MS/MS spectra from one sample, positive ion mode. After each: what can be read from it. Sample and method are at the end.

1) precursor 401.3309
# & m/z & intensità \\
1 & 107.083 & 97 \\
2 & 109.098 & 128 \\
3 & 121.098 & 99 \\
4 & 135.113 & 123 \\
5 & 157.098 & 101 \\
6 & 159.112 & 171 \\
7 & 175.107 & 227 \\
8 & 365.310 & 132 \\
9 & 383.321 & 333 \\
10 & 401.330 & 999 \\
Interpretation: Losses from the precursor: H2O to 383.321, 2 H2O to 365.310. tR 575 s.

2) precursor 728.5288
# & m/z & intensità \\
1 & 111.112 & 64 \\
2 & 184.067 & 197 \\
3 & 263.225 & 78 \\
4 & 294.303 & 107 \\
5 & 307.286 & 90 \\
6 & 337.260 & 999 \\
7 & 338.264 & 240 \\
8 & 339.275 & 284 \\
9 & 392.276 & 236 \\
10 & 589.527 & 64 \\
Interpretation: Unknown. tR 625 s.

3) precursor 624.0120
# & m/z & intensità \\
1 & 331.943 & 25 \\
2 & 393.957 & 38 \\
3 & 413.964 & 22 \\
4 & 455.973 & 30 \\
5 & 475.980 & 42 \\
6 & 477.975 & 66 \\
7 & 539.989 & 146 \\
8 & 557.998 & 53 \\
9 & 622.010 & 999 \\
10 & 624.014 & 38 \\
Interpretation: Reads as inorganic or metal-containing ion. Estimated probability 0.80. tR 466 s.

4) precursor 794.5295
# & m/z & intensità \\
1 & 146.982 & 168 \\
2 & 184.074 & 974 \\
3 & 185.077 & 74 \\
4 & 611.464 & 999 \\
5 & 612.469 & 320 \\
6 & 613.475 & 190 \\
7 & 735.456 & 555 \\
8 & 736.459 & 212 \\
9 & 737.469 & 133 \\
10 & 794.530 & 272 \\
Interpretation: Tentative composition C42H78NNaO9P+. A better scan would help confirm this. Estimated probability 0.72. tR 611 s.
Fragment ions: 146.982 = C2H5NaO4P+; 735.456 = C39H69NaO9P+ (C3H9N lost); 737.469 = C39H71NaO9P+ (C3H7N lost); 794.530 = C42H78NNaO9P+ (precursor)

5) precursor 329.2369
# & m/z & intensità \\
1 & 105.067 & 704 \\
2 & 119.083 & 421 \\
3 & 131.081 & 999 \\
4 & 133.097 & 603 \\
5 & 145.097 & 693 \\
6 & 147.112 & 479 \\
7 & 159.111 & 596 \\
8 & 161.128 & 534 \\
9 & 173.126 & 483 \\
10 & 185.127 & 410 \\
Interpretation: Not annotated. tR 513 s.

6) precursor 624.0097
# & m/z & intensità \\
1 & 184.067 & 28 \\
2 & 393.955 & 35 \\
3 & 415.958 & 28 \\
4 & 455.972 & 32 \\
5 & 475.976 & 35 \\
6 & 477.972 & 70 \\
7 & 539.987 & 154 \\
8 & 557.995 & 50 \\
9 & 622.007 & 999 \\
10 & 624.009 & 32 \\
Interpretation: Reads as inorganic or metal-containing ion. Estimated probability 0.80. tR 534 s.

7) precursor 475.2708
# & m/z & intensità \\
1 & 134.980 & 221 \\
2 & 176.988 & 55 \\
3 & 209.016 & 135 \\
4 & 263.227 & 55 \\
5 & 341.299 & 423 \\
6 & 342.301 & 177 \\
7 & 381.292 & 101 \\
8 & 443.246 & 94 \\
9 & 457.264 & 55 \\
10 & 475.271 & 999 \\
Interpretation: Losses from the precursor: CH4O to 443.246. tR 459 s.

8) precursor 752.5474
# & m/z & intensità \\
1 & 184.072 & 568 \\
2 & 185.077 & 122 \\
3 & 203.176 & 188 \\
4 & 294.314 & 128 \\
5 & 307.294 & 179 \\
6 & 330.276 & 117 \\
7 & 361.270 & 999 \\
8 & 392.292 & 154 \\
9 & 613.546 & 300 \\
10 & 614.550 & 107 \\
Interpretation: Tentative composition C41H80NNaO7P+. This ion alone may not settle the call. Estimated probability 0.75. tR 540 s.
Fragment ions: 294.314 = C20H40N+; 361.270 = C21H38NaO3+

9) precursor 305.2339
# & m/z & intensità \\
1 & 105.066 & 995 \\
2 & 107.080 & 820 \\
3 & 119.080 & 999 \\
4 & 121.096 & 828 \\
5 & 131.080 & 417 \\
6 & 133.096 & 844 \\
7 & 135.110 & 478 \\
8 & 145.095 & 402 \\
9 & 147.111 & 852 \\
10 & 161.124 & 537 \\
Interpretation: Not annotated. tR 516 s.

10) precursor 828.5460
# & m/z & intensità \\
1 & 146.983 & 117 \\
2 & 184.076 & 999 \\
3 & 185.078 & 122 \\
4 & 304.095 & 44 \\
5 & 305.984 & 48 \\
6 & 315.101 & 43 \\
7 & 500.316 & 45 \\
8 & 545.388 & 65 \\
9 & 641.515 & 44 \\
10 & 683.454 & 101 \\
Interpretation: Ion C48H79NO8P+, likely [M+H-H2O]+ of C48H80NO9P; structure open. Likely class: Glycerophospholipids. Estimated probability 0.76. tR 660 s.
Fragment ions: 146.983 = C4H4O4P+; 500.316 = C26H47NO6P+

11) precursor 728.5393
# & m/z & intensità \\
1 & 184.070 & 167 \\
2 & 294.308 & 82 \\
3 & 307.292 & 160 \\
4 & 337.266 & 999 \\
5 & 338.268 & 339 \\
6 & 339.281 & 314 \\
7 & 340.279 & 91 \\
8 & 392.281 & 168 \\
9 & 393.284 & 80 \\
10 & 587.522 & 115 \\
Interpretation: Losses from the precursor: C2H8NO4P to 587.522. tR 594 s.

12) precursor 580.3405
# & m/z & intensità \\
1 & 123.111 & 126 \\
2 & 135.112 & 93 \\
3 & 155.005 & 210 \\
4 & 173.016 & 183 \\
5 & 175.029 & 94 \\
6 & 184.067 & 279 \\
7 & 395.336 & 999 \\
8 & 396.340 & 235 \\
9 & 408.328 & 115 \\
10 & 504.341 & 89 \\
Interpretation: Fragments with one fitting formula: 135.112 C5H15N2O2+. tR 469 s.

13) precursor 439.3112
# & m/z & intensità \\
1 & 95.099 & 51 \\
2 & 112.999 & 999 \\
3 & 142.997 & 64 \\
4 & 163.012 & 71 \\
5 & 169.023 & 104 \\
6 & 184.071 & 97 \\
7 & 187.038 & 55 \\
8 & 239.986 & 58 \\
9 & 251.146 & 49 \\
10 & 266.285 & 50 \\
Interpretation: Fragments with one fitting formula: 169.023 C6H5N2O4+, 142.997 C5H3O5+. tR 494 s.

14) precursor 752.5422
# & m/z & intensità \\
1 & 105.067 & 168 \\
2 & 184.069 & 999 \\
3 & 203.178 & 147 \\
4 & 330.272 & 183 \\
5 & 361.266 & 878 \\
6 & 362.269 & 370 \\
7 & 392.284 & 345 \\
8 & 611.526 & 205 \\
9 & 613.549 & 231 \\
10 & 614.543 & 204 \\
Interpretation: Losses from the precursor: C2H8NO4P to 611.526. tR 476 s.

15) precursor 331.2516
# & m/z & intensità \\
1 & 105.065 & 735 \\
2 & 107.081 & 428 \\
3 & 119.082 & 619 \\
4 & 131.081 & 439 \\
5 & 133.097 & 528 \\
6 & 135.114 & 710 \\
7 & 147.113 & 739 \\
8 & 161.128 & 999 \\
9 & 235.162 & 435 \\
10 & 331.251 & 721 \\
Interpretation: Fragments with one fitting formula: 105.065 C3H9N2O2+. tR 532 s.

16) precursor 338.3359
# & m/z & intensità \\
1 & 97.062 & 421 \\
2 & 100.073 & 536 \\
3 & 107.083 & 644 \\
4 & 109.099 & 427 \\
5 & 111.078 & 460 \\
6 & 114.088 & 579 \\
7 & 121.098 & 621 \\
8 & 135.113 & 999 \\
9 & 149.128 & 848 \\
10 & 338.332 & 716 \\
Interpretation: No annotation. tR 636 s.

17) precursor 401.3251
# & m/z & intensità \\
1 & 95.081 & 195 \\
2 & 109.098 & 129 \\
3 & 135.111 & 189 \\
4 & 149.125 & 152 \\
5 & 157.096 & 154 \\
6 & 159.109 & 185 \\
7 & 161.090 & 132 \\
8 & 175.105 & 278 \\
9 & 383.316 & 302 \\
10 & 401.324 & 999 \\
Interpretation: Losses from the precursor: H2O to 383.316. Fragments with one fitting formula: 135.111 C5H15N2O2+. tR 574 s.

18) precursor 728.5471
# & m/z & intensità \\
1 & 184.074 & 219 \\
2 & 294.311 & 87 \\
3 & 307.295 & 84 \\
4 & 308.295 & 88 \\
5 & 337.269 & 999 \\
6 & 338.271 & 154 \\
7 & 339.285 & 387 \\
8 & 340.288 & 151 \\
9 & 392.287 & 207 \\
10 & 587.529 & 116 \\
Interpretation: Losses from the precursor: C2H8NO4P to 587.529. tR 563 s.

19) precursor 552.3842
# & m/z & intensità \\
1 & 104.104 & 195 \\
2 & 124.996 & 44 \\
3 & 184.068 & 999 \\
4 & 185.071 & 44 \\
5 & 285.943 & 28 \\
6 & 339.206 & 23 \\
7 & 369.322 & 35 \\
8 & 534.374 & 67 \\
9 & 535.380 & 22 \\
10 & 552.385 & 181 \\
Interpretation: Tentative composition C31H54NO7+. The call may need more than this one scan. Much of the strong signal is not assigned to this ion. tR 465 s.

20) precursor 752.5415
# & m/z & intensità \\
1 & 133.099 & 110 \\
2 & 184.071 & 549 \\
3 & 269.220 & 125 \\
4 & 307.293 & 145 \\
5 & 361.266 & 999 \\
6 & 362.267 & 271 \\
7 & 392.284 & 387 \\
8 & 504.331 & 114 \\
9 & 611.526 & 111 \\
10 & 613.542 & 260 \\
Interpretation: Losses from the precursor: C2H8NO4P to 611.526. tR 510 s.

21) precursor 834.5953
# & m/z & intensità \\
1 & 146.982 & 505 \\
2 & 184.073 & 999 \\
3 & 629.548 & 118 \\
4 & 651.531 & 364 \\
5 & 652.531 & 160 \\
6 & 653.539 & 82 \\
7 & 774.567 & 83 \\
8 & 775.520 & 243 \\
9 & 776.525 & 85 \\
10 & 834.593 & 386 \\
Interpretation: Probably PC 40:6, C48H84NO8P, as [M+H]+. A better scan would help confirm this. Estimated probability 0.76. tR 657 s.
Fragment ions: 629.548 = C41H73O4+; 775.520 = C45H76O8P+ (C3H9N lost); 834.593 = C48H85NO8P+ (precursor)

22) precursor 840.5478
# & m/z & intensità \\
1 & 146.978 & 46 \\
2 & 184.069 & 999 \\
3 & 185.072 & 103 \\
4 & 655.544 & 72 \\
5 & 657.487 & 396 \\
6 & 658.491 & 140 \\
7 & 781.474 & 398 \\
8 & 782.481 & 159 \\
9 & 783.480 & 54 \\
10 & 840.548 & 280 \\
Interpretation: Tentative composition C47H80NNaO8P+. Estimated probability 0.51. tR 609 s.
Fragment ions: 781.474 = C44H71NaO8P+ (C3H9N lost); 840.548 = C47H80NNaO8P+ (precursor)

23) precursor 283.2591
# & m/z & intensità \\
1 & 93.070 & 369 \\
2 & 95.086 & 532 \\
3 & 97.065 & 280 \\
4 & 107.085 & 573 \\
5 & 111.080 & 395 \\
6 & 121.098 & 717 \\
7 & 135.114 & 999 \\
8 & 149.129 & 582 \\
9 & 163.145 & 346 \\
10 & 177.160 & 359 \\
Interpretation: Unassigned. tR 563 s.

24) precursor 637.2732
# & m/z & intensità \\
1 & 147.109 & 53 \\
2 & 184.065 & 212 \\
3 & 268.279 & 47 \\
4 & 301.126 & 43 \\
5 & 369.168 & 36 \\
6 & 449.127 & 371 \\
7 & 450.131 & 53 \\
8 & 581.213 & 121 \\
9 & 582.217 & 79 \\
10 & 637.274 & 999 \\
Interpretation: Losses from the precursor: C4H8 to 581.213. tR 640 s.

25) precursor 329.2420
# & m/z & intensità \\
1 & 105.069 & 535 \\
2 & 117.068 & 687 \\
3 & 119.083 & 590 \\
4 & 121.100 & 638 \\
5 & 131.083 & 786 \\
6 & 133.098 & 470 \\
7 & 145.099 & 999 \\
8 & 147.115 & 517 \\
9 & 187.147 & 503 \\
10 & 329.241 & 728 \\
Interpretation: Formula candidates: C20H34NaO2+ (score 0.19, explains 83%). tR 512 s.

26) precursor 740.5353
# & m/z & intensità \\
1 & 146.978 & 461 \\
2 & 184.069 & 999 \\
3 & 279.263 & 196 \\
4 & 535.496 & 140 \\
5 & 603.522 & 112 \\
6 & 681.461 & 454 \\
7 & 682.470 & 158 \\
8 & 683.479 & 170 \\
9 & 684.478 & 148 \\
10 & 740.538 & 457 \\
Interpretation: Losses from the precursor: C4H8 to 684.478, C3H9N to 681.461. tR 614 s.

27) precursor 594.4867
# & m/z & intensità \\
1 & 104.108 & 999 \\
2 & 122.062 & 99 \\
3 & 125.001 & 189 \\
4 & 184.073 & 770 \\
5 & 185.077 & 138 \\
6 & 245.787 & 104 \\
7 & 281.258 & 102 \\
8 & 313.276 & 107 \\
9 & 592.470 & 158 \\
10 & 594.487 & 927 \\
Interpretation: A weak lead: LPC O-24:0, C32H68NO6P, [M+H]+. Estimated probability 0.56. tR 605 s.
Fragment ions: 104.108 = C5H14NO+; 125.001 = C2H6O4P+; 594.487 = C32H69NO6P+ (precursor)

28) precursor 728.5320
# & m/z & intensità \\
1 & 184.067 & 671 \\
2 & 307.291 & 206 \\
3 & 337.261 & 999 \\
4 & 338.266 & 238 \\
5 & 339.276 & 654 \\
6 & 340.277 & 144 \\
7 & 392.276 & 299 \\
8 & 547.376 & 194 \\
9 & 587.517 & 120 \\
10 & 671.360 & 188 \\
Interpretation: Losses from the precursor: C2H8NO4P to 587.517. tR 529 s.

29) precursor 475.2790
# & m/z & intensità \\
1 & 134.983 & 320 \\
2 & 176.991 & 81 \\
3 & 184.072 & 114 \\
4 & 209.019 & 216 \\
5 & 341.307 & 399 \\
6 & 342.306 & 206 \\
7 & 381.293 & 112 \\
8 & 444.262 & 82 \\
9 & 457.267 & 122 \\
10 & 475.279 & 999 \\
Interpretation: Tentatively CCCCCCCCCCCCCCCCCC(=O)OCC(O)COP(=O)(O)OC or a related isomer (C22H45O7P, [M+Na]+). tR 458 s.

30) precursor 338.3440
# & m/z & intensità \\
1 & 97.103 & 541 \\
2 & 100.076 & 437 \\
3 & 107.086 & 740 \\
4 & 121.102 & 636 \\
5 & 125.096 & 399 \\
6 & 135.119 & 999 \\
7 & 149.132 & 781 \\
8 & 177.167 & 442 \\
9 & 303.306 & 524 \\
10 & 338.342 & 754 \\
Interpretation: Tentative composition C22H44NO+. Estimated probability 0.80. tR 633 s.
Fragment ions: 100.076 = C5H10NO+; 107.086 = C8H11+; 121.102 = C9H13+; 125.096 = C8H13O+; 149.132 = C11H17+; 303.306 = C22H39+ (H2O + NH3 lost); 338.342 = C22H44NO+ (precursor)

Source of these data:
Species: Homo sapiens
Acquired on: maXis
Method: organic extract, maXis
Material: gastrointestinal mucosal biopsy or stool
Study: Human dataset
Accession: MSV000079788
